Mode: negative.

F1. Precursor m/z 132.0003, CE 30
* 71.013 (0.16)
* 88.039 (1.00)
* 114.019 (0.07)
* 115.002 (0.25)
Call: By mass alone: 71.013 C3H3O2-. No formula scored well. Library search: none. The spectrum may be mixed. Observed at 9.1 min.

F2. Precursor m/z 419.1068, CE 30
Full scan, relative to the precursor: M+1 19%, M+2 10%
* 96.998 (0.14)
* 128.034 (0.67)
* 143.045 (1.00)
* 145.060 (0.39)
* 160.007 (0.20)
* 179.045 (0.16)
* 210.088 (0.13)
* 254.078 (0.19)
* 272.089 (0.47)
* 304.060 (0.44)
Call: By mass alone: 128.034 C5H6NO3-. Candidate ion formulas, none certain: C23H19N2O4S- 0.17; C15H23N4O6S2- 0.17. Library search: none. Observed at 9.7 min.

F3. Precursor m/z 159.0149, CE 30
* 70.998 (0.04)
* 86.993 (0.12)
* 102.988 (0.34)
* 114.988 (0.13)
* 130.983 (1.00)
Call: Likely magnesium adduct ion: MgC4H7O5-. The spectrum may be mixed. Observed at 9.8 min.

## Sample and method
Sample origin: Arabidopsis thaliana
Mass spectrometer: Thermo Q Exactive HF hybrid Orbitrap
Preparation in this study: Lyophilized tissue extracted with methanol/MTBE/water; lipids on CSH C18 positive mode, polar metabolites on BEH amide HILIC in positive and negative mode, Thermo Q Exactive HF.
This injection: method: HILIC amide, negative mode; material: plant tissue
Dataset: Arabidopsis Nit1 knockout metabolomics
